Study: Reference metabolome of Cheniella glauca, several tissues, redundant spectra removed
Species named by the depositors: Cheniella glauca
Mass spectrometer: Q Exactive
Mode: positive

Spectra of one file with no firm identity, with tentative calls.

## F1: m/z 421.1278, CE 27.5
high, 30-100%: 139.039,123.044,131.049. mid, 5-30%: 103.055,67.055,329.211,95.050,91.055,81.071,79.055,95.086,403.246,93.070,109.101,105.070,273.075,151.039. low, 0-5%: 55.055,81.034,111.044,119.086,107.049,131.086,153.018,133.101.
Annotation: Likely formula C24H20O7 ([M+H]+, ion C24H21O7+). Estimated probability 0.83.
Peak formulas, by exact mass: 55.055: C4H7+ | 67.055: C5H7+ | 79.055: C6H7+ | 81.034: C5H5O+ | 81.071: C6H9+ | 91.055: C7H7+ | 93.070: C7H9+ | 95.050: C6H7O+ | 95.086: C7H11+ | 103.055: C8H7+ | 105.070: C8H9+ | 107.049: C7H7O+ | 109.101: C8H13+ | 111.044: C6H7O2+ | 119.086: C9H11+ | 123.044: C7H7O2+ | 131.049: C9H7O+ | 131.086: C10H11+ | 133.101: C10H13+ | 139.039: C7H7O3+ | 151.039: C8H7O3+ | 153.018: C7H5O4+

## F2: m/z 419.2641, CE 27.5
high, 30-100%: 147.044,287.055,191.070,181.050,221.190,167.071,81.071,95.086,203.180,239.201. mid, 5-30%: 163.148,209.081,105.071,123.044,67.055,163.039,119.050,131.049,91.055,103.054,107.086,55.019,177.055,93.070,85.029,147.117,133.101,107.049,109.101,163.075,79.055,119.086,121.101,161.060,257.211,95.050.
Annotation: Precursor loses C6H10O5 to 257.211, C6H12O6 to 239.201. By mass alone: 167.071 C9H11O3+, 163.148 C12H19+, 147.117 C11H15+, 133.101 C10H13+, 123.044 C7H7O2+, 121.101 C9H13+, 119.086 C9H11+, 109.101 C8H13+, 107.086 C8H11+, 107.049 C7H7O+, 103.054 C8H7+, 93.070 C7H9+.

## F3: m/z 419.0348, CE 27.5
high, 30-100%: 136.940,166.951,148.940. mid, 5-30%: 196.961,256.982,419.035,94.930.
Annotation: Likely inorganic or metal-containing ion. Estimated probability 0.80.

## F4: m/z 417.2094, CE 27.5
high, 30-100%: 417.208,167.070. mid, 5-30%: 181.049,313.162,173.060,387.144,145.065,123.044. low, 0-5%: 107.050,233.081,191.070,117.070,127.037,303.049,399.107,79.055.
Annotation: By mass alone: 167.070 C9H11O3+, 123.044 C7H7O2+, 117.070 C9H9+. Tentative formulas, best first: C24H33O4S+, score 0.33.

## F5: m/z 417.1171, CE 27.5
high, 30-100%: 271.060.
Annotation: Likely formula C21H21O9 ([M]+, ion C21H21O9+). Likely class: Flavonoids. Estimated probability 0.71.
Ranked candidates for C21H21O9 [M]+: 27% Pelargonidin 3-rhamnoside, CC1OC(Oc2cc3c(O)cc(O)cc3[o+]c2-c2ccc(O)cc2)C(O)C(O)C1O | 73% other
Peak formulas, by exact mass: 271.060: C15H11O5+

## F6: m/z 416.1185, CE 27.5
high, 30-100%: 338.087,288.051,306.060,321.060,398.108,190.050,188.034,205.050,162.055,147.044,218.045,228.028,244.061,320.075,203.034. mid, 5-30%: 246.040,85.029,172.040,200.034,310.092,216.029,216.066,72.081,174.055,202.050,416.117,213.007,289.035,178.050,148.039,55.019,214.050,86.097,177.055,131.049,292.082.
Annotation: Ion formula probably C17H22NO11+. Estimated probability 0.84.
Peak formulas, by exact mass: 55.019: C3H3O+ | 72.081: C4H10N+ | 85.029: C4H5O2+ | 86.097: C5H12N+ | 131.049: C9H7O+ | 147.044: C9H7O2+ | 148.039: C8H6NO2+ | 162.055: C9H8NO2+ | 172.040: C10H6NO2+ | 174.055: C10H8NO2+ | 177.055: C10H9O3+ | 178.050: C9H8NO3+ | 188.034: C10H6NO3+ | 190.050: C10H8NO3+ | 200.034: C11H6NO3+ | 202.050: C11H8NO3+ | 203.034: C11H7O4+ | 205.050: C11H9O4+ | 214.050: C12H8NO3+ | 216.029: C11H6NO4+ | 216.066: C12H10NO3+ | 218.045: C11H8NO4+ | 288.051: C14H10NO6+ | 289.035: C14H9O7+ | 292.082: C14H14NO6+ | 306.060: C14H12NO7+ | 310.092: C14H16NO7+ | 321.060: C15H13O8+ (C2H9NO3 lost) | 338.087: C15H16NO8+ (C2H6O3 lost) | 398.108: C17H20NO10+ (H2O lost) | 416.117: C17H22NO11+ precursor

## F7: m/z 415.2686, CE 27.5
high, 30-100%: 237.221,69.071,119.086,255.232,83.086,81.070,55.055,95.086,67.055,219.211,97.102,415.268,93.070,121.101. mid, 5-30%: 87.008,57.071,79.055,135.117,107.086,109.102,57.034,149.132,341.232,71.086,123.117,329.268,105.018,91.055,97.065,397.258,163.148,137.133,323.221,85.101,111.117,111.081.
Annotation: Likely formula C22H38O7 ([M+H]+, ion C22H39O7+). Estimated probability 0.75.
Peak formulas, by exact mass: 55.055: C4H7+ | 57.034: C3H5O+ | 57.071: C4H9+ | 67.055: C5H7+ | 69.071: C5H9+ | 71.086: C5H11+ | 79.055: C6H7+ | 81.070: C6H9+ | 83.086: C6H11+ | 85.101: C6H13+ | 87.008: C3H3O3+ | 91.055: C7H7+ | 93.070: C7H9+ | 95.086: C7H11+ | 97.065: C6H9O+ | 97.102: C7H13+ | 105.018: C3H5O4+ | 107.086: C8H11+ | 109.102: C8H13+ | 111.081: C7H11O+ | 111.117: C8H15+ | 119.086: C9H11+ | 121.101: C9H13+ | 123.117: C9H15+ | 135.117: C10H15+ | 137.133: C10H17+ | 149.132: C11H17+ | 163.148: C12H19+ | 219.211: C16H27+ | 237.221: C16H29O+ | 255.232: C16H31O2+ | 323.221: C19H31O4+ (C3H8O3 lost) | 341.232: C19H33O5+ (C3H6O2 lost) | 397.258: C22H37O6+ (H2O lost) | 415.268: C22H39O7+ precursor

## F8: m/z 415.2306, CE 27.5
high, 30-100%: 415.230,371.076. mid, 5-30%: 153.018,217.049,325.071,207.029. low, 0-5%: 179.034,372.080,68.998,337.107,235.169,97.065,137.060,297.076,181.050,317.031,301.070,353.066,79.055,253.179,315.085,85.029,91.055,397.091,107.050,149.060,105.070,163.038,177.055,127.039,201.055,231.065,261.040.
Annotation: By mass alone: 137.060 C8H9O2+, 91.055 C7H7+.

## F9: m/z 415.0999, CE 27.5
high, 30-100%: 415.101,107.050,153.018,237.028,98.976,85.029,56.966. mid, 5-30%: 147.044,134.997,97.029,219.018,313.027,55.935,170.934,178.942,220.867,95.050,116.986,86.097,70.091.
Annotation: By mass alone: 107.050 C7H7O+, 86.097 C5H12N+.

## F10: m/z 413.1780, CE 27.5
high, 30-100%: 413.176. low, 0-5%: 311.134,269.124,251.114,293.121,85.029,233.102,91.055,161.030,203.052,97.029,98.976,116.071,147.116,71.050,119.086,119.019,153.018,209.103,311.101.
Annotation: By mass alone: 153.018 C7H5O4+, 119.086 C9H11+, 116.071 C5H10NO2+, 97.029 C5H5O2+, 71.050 C4H7O+.

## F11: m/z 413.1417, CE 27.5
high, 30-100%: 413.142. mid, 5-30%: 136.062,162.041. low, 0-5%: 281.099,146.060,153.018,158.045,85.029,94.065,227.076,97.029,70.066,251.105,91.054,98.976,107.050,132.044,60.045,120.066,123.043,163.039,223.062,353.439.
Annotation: [M+H]+ of C15H20N6O8, probably N6-Threonylcarbamoyladenosine, CC(O)C(NC(=O)Nc1ncnc2c1ncn2C1OC(CO)C(O)C1O)C(=O)O. Likely class: Purine nucleosides. Estimated probability 0.71.
Ranked candidates for C15H20N6O8 [M+H]+: 71% N6-Threonylcarbamoyladenosine, CC(O)C(NC(=O)Nc1ncnc2c1ncn2C1OC(CO)C(O)C1O)C(=O)O | 29% other
Peak formulas, by exact mass: 60.045: C2H6NO+ | 70.066: C4H8N+ | 85.029: C4H5O2+ | 91.054: C7H7+ | 94.065: C6H8N+ | 97.029: C5H5O2+ | 107.050: C7H7O+ | 120.066: C4H10NO3+ from *NC(C(=O)O)C(C)O | 123.043: C7H7O2+ | 132.044: C8H6NO+ | 136.062: C5H6N5+ protonated adenine | 146.060: C9H8NO+ | 153.018: C7H5O4+ | 158.045: C6H8NO4+ | 162.041: C6H4N5O+ | 163.039: C9H7O3+ | 223.062: C12H7N4O+ | 227.076: C7H15O8+ | 251.105: C13H11N6+ | 281.099: C10H13N6O4+ from *n1cnc2c(NC(=O)NC(C(=O)O)C(C)O)ncnc21 | 413.142: C15H21N6O8+ precursor

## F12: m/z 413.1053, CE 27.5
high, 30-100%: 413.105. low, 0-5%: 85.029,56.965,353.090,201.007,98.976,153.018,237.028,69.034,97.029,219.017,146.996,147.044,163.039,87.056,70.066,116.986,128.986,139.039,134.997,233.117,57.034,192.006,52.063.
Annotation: By mass alone: 139.039 C7H7O3+, 87.056 C3H7N2O+, 85.029 C4H5O2+.

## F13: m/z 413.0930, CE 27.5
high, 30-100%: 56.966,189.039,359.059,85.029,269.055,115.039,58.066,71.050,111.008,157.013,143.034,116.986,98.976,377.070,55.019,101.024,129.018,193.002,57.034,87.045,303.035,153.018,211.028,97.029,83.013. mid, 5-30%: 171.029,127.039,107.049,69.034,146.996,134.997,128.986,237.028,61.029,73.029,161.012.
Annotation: By mass alone: 171.029 C7H7O5+, 157.013 C6H5O5+, 143.034 C6H7O4+, 129.018 C5H5O4+, 127.039 C6H7O3+, 115.039 C5H7O3+, 111.008 C5H3O3+, 107.049 C7H7O+, 97.029 C5H5O2+, 85.029 C4H5O2+.

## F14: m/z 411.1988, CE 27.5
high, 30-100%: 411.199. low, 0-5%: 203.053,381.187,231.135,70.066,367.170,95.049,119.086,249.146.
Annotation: Precursor loses C6H10O5 to 249.146, C6H12O6 to 231.135. By mass alone: 119.086 C9H11+, 95.049 C6H7O+.

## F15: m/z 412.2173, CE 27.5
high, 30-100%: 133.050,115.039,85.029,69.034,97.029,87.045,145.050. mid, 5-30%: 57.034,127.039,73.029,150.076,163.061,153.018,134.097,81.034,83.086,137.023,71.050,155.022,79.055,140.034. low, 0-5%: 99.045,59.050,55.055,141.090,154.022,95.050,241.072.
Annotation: [M+NH4]+ of C17H30O10; a weak lead is CC(C)=CCCOC1OC(COC2OCC(O)(CO)C2O)C(O)C(O)C1O or something close to it. Likely class: Fatty Acyls. Estimated probability 0.52.
Peak formulas, by exact mass: 55.055: C4H7+ | 57.034: C3H5O+ | 59.050: C3H7O+ | 69.034: C4H5O+ | 71.050: C4H7O+ | 73.029: C3H5O2+ | 79.055: C6H7+ | 81.034: C5H5O+ | 83.086: C6H11+ | 85.029: C4H5O2+ | 87.045: C4H7O2+ | 95.050: C6H7O+ | 97.029: C5H5O2+ | 99.045: C5H7O2+ | 115.039: C5H7O3+ | 127.039: C6H7O3+ | 133.050: C5H9O4+ | 137.023: C7H5O3+ | 141.090: C8H13O2+ | 145.050: C6H9O4+ | 150.076: C5H12NO4+ | 153.018: C7H5O4+ | 163.061: C6H11O5+

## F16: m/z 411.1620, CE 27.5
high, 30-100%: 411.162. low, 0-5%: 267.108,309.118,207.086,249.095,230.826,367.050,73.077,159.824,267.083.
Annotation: Tentative formulas, best first: C18H28NaO9+, score 0.13.
